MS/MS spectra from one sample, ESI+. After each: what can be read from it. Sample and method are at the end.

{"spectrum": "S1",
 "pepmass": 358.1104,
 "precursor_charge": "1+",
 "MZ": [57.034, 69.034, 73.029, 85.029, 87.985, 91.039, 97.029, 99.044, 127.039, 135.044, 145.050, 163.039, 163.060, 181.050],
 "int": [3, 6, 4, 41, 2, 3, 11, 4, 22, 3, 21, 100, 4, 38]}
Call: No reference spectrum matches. Formula candidates: C19H20NO4S+ 0.36; C13H21NNaO9+ 0.17. Small ions: 127.039 C6H7O3+, 97.029 C5H5O2+, 85.029 C4H5O2+. Retention time: 55 s.

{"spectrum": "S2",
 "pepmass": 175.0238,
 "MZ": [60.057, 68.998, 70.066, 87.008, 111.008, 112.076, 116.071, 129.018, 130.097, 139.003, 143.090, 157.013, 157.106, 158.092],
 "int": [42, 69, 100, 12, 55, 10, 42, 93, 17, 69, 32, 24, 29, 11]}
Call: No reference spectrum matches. No confident formula. Neutral losses: H2O to 157.013, 2 H2O to 139.003, CH2O2 to 129.018, CH2O2 + H2O to 111.008. Small ions: 111.008 C5H3O3+, 87.008 C3H3O3+. Retention time: 19 s.

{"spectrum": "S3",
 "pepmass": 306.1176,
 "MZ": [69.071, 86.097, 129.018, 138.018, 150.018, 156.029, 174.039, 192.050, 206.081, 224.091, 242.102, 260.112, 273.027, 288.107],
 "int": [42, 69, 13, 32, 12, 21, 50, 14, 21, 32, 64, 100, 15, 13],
 "label": ["C5H9+", "C5H12N+", "C5H5O4+ (C7H15NO4 lost)", "C6H4NO3+ (C6H16O5 lost)", "C7H4NO3+ (C5H16O5 lost)", "C6H6NO4+ (C6H14O4 lost)", "C6H8NO5+ (C6H12O3 lost)", "C6H10NO6+ (C6H10O2 lost)", "C11H12NO3+ (CH8O5 lost)", "C11H14NO4+ (CH6O4 lost)", "C11H16NO5+ (CH2O2 + H2O lost)", "", "", ""]}
Call: Likely formula C12H19NO8 ([M+H]+, ion C12H20NO8+). Class: Carboxylic acids and derivatives. (p = 1.00). Retention time: 61 s.
Candidates for C12H19NO8 [M+H]+, with the chance of each: 0.09 CCC(C)C(NC(=O)CC(O)(CC(=O)O)C(=O)O)C(=O)O (in silico); 0.06 CCC(C)C(NC(=O)C(O)(CC(=O)O)CC(=O)O)C(=O)O (in silico); 0.85 other

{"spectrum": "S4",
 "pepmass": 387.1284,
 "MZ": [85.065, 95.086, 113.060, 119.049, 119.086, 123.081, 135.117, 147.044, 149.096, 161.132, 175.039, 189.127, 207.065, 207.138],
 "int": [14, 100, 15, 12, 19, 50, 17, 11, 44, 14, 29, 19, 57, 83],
 "label": ["C5H9O+", "C7H11+", "C6H9O2+", "C8H7O+", "C9H11+", "C8H11O+", "C10H15+", "C9H7O2+", "C10H13O+", "C12H17+", "C10H7O3+", "C13H17O+ (C4H6O9 lost)", "C11H11O4+ (C6H12O6 lost)", "C13H19O2+ (C4H4O8 lost)"]}
Call: [M+H]+ of C17H22O10; a weak lead is Sinapoylhexoside, COc1cc(C=CC(=O)OC2OC(CO)C(O)C(O)C2O)cc(OC)c1O or something close to it. (p = 0.57). Retention time: 68 s.

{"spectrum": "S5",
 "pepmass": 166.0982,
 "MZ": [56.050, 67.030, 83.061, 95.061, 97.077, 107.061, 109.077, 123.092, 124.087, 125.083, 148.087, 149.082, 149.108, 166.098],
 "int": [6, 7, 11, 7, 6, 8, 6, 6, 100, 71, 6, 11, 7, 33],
 "label": ["C3H6N+ (C5H6N2O lost)", "C3H3N2+ (C5H9NO lost)", "C4H7N2+ (C4H5NO lost)", "C5H7N2+ (C3H5NO lost)", "C5H9N2+ (C3H3NO lost)", "C6H7N2+ (C2H5NO lost)", "C6H9N2+ (C2H3NO lost)", "C7H11N2+ (HNCO lost)", "C6H10N3+ (C2H2O lost)", "", "C8H10N3+ (H2O lost)", "", "", "C8H12N3O+ precursor"]}
Call: Likely formula C8H11N3O ([M+H]+, ion C8H12N3O+). (p = 0.86). Retention time: 451 s.
Candidates for C8H11N3O [M+H]+, with the chance of each: 0.09 N-(2,5-dimethylpyrimidin-4-yl)acetamide, CC(=O)Nc1nc(C)ncc1C (in silico); 0.04 CC(=O)Nc1cnc(C)nc1C (in silico); 0.04 CC(=O)Nc1nc(C)cnc1C (in silico); 0.83 other

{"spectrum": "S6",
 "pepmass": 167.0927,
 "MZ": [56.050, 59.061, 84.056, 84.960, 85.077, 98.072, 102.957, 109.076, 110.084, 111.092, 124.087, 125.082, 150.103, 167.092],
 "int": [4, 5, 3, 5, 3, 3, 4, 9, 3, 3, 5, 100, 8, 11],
 "label": ["", "C2H7N2+ (C5H4N2O lost)", "", "", "", "", "", "C6H9N2+ (CH2N2O lost)", "", "", "C6H10N3+ (HNCO lost)", "C5H9N4+ (C2H2O lost)", "", "C7H11N4O+ precursor"]}
Call: Likely formula C7H10N4O ([M+H]+, ion C7H11N4O+). Class: Organonitrogen compounds. (p = 0.90). Retention time: 418 s.
Candidates for C7H10N4O [M+H]+, with the chance of each: 0.09 CC(=O)Nc1nc(C)nc(C)n1 (in silico); 0.05 CC(=O)Nc1nnc(C)c(C)n1 (in silico); 0.04 N-(4-amino-2-methylpyrimidin-5-yl)acetamide, CC(=O)Nc1cnc(C)nc1N; 0.82 other

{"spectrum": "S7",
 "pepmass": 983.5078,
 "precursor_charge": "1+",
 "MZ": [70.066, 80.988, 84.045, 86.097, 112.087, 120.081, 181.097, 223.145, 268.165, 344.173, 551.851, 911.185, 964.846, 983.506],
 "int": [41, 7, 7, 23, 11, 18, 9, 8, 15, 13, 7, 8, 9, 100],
 "label": ["C4H8N+", "", "C4H6NO+", "C5H12N+", "C5H10N3+", "C8H10N+", "C9H13N2O2+", "C12H19N2O2+", "C11H20N6O2+•", "C17H22N5O3+", "", "", "", "C49H67N12O10+ precursor"]}
Call: Best ion formula, uncertain: C49H67N12O10+. (p = 0.58). Retention time: 135 s.

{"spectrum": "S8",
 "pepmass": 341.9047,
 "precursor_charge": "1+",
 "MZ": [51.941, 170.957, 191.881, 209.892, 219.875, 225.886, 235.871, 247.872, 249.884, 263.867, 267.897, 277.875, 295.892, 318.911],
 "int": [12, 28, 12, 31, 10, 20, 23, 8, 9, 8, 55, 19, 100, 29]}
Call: Reads as inorganic or metal-containing ion. (p = 0.80). Retention time: 505 s.

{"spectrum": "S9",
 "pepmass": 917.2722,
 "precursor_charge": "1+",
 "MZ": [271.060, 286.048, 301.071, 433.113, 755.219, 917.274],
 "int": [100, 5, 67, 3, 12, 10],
 "label": ["C15H11O5+", "", "C16H13O6+", "", "C37H39O17+ (C6H10O5 lost)", "C43H49O22+ precursor"]}
Call: Likely formula C43H49O22 ([M]+, ion C43H49O22+). Class: Flavonoids. (p = 0.83). Retention time: 85 s.
Candidates for C43H49O22 [M]+, with the chance of each: 0.27 Pelargonidin 3-(4'''-feruloylrutinoside)-5-glucoside, COc1cc(C=CC(=O)OC2C(C)OC(OCC3OC(Oc4cc5c(OC6OC(CO)C(O)C(O)C6O)cc(O)cc5[o+]c4-c4ccc(O)cc4)C(O)C(O)C3O)C(O)C2O)ccc1O; 0.73 other

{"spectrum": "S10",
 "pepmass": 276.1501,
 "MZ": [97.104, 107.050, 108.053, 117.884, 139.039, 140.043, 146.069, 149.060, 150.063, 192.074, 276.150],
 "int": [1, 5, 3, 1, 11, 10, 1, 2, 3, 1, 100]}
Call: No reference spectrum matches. No confident formula. Retention time: 57 s.

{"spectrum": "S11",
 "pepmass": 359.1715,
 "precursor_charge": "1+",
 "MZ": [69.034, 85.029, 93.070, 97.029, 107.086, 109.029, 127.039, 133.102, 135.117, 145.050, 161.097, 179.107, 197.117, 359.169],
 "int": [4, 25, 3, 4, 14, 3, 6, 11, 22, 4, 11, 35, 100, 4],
 "label": ["", "C4H5O2+", "", "C5H5O2+", "C8H11+", "", "C6H7O3+", "C10H13+", "C10H15+", "C6H9O4+", "C11H13O+ (C6H14O7 lost)", "C11H15O2+ (C6H12O6 lost)", "C11H17O3+ (C6H10O5 lost)", "C17H27O8+ precursor"]}
Call: [M+H]+ of C17H26O8; a weak lead is CC1(C)CC(OC2OC(CO)C(O)C(O)C2O)CC2(C)OC(=O)C=C12 or something close to it. Class: Organooxygen compounds. (p = 0.62). Retention time: 71 s.
Candidates for C17H26O8 [M+H]+, with the chance of each: 0.62 CC1(C)CC(OC2OC(CO)C(O)C(O)C2O)CC2(C)OC(=O)C=C12; 0.38 other

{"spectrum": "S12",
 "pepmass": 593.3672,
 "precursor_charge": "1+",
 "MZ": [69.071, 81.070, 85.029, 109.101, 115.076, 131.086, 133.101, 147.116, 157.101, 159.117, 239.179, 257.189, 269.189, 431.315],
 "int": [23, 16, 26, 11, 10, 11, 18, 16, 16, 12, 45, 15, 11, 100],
 "label": ["C5H9+", "C6H9+", "C4H5O2+", "C8H13+", "C6H11O2+", "C10H11+", "C10H13+", "C11H15+", "C12H13+", "C12H15+", "C18H23+", "", "", "C27H43O4+ (C6H10O5 lost)"]}
Call: Likely formula C33H52O9 ([M+H]+, ion C33H53O9+). (p = 0.83). Retention time: 135 s.

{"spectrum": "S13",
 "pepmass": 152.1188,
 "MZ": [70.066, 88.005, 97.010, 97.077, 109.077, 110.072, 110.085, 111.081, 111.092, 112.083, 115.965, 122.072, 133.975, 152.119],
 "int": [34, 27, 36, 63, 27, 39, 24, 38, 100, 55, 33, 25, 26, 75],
 "label": ["C4H8N+ (C4H6N2 lost)", "", "", "C5H9N2+ (C3H5N lost)", "C6H9N2+ (C2H5N lost)", "C5H8N3+ (C3H6 lost)", "", "", "C6H11N2+ (C2H3N lost)", "", "", "C6H8N3+ (C2H6 lost)", "", "C8H14N3+ precursor"]}
Call: Best ion formula, uncertain: C8H14N3+. The call may need more than this one scan. (p = 0.74). Retention time: 495 s.

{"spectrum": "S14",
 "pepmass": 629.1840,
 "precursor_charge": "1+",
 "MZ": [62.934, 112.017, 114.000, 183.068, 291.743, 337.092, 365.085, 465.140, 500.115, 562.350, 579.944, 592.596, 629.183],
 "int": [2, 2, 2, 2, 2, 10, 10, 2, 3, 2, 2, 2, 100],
 "label": ["", "", "", "", "", "C16H17O8+", "C15H18NaO9+", "C22H25O11+ (C7H9NaO3 lost)", "", "", "", "", "C29H34NaO14+ precursor"]}
Call: Best ion formula, uncertain: C29H34NaO14+. (p = 0.76). Retention time: 98 s.

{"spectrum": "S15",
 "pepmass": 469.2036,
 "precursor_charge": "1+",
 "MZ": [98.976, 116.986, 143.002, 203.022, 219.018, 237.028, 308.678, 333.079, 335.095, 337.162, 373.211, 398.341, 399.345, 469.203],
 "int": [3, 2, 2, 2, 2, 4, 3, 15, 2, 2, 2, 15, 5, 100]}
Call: The ion is C21H34NaO10+. Another ion of the same compound would help confirm this. Retention time: 129 s.

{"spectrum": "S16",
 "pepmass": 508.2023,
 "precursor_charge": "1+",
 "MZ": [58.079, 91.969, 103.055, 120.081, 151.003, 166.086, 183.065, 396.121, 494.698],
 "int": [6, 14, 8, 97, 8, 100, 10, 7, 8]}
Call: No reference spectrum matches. Formula candidates: C21H34NO13+ 0.87. Top candidate: [M+NH4]+ of C21H30O13. Under C21H34NO13+: fragment formulas: 183.065 C9H11O4+, 166.086 C9H12NO2+, 103.055 C8H7+. Retention time: 34 s.

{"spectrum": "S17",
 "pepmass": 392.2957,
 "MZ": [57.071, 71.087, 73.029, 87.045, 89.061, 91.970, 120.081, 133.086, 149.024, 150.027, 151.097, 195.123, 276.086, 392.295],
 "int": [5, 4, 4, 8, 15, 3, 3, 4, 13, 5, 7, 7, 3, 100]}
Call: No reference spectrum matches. No confident formula. Small ions: 120.081 C8H10N+, 87.045 C4H7O2+. Possible markers: 120.081 (phenylalanine immonium). Retention time: 453 s.

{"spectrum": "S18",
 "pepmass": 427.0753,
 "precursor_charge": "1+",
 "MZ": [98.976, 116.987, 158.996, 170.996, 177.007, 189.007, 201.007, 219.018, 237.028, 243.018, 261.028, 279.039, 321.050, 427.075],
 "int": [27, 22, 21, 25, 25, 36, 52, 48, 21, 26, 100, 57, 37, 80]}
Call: Reads as metal adduct ion. (p = 0.58). Retention time: 25 s.

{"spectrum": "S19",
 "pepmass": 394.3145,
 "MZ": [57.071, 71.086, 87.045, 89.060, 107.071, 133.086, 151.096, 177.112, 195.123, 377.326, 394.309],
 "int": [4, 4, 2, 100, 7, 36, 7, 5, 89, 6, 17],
 "label": ["", "", "", "C4H9O2+", "C4H11O3+", "C6H13O3+", "C6H15O4+", "C8H17O4+", "C8H19O5+ (C12H25NO lost)", "", ""]}
Call: Likely formula C20H40O6 ([M+NH4]+, ion C20H44NO6+). Class: Carboxylic acids and derivatives. (p = 0.90). Retention time: 423 s.
Candidates for C20H40O6 [M+NH4]+, with the chance of each: 0.11 CCCCCCCCCCCOCCOCCOCCOCCOC=O (in silico); 0.03 CCCCCCCCC=COCCOCCOCCOCCOCCO (in silico); 0.86 other

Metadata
Species: Solanum tuberosum
MS platform: Orbitrap
Study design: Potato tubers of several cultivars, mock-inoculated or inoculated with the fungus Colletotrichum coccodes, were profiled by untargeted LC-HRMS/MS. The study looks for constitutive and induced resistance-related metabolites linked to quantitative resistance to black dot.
Material: tuber skin (periderm)
Extract: methanol with 1% acetic acid
MassIVE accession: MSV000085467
